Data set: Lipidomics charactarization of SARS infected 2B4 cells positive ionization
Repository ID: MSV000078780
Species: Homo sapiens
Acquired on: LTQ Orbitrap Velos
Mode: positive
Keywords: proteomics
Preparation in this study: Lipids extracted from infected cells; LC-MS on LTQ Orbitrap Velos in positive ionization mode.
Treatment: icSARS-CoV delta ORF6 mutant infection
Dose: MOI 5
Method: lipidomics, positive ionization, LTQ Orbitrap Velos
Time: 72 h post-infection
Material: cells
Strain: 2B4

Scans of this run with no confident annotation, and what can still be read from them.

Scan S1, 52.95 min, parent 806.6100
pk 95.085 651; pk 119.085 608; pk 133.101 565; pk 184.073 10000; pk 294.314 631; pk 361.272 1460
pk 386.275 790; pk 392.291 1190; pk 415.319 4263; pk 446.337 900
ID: By mass alone: 133.101 C10H13+, 119.085 C9H11+, 95.085 C7H11+. Formula: undetermined. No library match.

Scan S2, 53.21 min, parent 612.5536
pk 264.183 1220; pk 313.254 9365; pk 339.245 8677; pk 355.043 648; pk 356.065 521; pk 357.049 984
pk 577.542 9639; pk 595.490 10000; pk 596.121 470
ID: Composition C37H74NO5+; not identified further. This scan alone may not settle the call.

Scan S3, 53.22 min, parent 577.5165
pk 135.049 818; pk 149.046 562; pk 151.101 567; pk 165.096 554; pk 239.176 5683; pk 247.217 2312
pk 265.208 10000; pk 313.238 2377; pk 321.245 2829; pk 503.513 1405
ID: Best ion formula, uncertain: C37H69O4+. This scan alone may not settle the call.

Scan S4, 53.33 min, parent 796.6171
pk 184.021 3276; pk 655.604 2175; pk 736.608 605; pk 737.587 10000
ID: Best ion formula, uncertain: C46H87NO7P+.

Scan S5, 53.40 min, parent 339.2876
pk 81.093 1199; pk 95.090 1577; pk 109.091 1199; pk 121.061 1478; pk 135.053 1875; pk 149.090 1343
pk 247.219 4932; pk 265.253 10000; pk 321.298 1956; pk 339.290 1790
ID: C21H39O3+; most likely C21H38O3 as [M+H]+. No structure assigned. Some main peaks are unassigned, so the spectrum may be mixed.

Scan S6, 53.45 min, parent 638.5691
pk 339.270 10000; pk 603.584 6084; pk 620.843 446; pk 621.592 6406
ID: Likely inorganic or metal-containing ion. Confidence 0.80.

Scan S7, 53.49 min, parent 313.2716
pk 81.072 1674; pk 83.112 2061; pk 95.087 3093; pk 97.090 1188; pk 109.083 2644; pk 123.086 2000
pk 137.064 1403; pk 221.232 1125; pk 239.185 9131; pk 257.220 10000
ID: Best ion formula, uncertain: C19H37O3+. This scan alone may not settle the call. Some main peaks are unassigned, so the spectrum may be mixed.

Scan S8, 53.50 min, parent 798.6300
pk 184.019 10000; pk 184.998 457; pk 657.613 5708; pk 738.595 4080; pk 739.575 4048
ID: Best ion formula, uncertain: C46H89NO7P+. This scan alone may not settle the call. Some main peaks are unassigned, so the spectrum may be mixed.

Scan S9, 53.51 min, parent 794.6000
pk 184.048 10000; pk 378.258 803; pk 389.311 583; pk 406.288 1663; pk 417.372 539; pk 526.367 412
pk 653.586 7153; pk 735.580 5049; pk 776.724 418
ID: Best ion formula, uncertain: C46H85NO7P+. This scan alone may not settle the call. Some main peaks are unassigned, so the spectrum may be mixed.

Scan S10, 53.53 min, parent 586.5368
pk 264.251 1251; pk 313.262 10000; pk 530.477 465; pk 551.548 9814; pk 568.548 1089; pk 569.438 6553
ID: Best ion formula, uncertain: C35H72NO5+. This scan alone may not settle the call. Some main peaks are unassigned, so the spectrum may be mixed.

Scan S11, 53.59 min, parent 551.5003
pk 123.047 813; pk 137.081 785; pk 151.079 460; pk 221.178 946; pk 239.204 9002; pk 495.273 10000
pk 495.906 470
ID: Composition C35H67O4+; not identified further. This scan alone may not settle the call.

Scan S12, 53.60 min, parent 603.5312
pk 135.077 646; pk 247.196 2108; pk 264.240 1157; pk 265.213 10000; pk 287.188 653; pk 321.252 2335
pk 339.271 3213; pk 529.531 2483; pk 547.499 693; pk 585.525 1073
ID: Best ion formula, uncertain: C39H71O4+. This scan alone may not settle the call. Some main peaks are unassigned, so the spectrum may be mixed.

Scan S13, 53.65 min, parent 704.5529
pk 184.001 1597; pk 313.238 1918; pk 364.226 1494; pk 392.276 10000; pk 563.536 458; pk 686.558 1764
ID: Composition C39H79NO7P+; not identified further. This scan alone may not settle the call.

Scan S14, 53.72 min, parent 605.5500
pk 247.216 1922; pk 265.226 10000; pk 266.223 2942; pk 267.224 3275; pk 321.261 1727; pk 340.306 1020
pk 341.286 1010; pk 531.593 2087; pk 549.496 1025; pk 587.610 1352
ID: Best ion formula, uncertain: C39H73O4+. This scan alone may not settle the call.

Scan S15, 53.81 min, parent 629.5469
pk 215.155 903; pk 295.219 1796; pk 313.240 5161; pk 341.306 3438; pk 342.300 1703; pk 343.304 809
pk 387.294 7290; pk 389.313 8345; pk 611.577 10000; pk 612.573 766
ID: Best ion formula, uncertain: C41H73O4+. This scan alone may not settle the call. Some main peaks are unassigned, so the spectrum may be mixed.

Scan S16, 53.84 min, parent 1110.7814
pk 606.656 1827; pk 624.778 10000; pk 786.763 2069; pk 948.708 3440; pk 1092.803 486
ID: Best ion formula, uncertain: C58H112NO18+. This scan alone may not settle the call.

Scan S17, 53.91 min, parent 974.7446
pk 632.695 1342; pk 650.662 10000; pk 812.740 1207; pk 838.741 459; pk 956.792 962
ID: Best ion formula, uncertain: C54H104NO13+. This scan alone may not settle the call.

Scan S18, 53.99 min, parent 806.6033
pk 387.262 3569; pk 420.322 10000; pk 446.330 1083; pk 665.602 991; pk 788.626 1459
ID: Best ion formula, uncertain: C47H85NO7P+. This scan alone may not settle the call. Confidence 0.78.
Annotated peaks: 420.322 C22H47NO4P+

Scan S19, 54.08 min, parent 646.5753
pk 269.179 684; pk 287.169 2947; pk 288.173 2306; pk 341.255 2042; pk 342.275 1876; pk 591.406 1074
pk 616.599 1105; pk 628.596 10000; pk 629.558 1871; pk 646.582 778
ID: Best ion formula, uncertain: C41H76NO4+. This scan alone may not settle the call. Some main peaks are unassigned, so the spectrum may be mixed.

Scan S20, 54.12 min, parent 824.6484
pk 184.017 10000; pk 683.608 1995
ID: Best ion formula, uncertain: C48H91NO7P+.

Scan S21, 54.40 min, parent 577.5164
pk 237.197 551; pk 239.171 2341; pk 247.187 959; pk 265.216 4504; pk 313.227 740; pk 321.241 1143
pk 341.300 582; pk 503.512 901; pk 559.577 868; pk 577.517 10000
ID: Best ion formula, uncertain: C37H69O4+.

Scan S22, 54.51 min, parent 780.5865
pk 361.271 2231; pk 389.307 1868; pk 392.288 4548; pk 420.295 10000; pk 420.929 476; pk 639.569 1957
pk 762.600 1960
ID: Composition C45H83NO7P+; not identified further.

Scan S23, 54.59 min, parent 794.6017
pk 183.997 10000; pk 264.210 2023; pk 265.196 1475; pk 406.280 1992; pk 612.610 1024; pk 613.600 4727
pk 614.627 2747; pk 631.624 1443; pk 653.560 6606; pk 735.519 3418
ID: Best ion formula, uncertain: C46H85NO7P+. This scan alone may not settle the call.

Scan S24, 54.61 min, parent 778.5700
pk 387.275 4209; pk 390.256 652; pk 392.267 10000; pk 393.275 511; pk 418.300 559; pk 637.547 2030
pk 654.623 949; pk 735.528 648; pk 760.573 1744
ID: Probably PE O-40:6, C45H80NO7P, as [M+H]+. This scan alone may not settle the call. Confidence 0.77.
Annotated peaks: 387.275 C24H37NO3+•; 393.275 C20H42O5P+; 735.528 C43H76O7P+ loss of C2H5N

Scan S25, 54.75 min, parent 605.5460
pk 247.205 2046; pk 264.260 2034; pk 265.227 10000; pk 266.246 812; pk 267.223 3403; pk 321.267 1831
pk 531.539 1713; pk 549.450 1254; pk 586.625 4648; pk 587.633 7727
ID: Composition C39H73O4+; not identified further. This scan alone may not settle the call. Some main peaks are unassigned, so the spectrum may be mixed.

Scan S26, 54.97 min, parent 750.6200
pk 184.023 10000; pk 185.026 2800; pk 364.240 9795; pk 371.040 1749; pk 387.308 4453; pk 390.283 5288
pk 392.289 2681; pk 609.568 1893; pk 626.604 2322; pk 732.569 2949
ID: Best ion formula, uncertain: C45H84NO7+. Confidence 0.77.
Annotated peaks: 184.023 C7H6NO5+; 387.308 C22H43O5+; 390.283 C20H40NO6+; 626.604 C39H80NO4+

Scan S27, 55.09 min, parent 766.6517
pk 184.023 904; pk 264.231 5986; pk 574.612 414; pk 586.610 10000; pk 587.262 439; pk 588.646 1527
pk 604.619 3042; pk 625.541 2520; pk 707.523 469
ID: Best ion formula, uncertain: C46H88NO7+. This scan alone may not settle the call.

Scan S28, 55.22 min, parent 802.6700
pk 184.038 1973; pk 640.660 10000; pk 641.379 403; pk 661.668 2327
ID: Best ion formula, uncertain: C46H92NO9+. This scan alone may not settle the call.

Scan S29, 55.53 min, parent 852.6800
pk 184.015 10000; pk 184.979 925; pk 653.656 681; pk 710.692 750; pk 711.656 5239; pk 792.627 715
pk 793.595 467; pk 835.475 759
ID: Best ion formula, uncertain: C50H95NO7P+.
Annotated peaks: 184.015 C7H7NO3P+; 653.656 C46H85O+

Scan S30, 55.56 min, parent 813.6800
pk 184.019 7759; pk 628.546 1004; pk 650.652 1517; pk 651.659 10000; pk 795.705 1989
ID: Best ion formula, uncertain: C47H94N2O6P+. This scan alone may not settle the call.
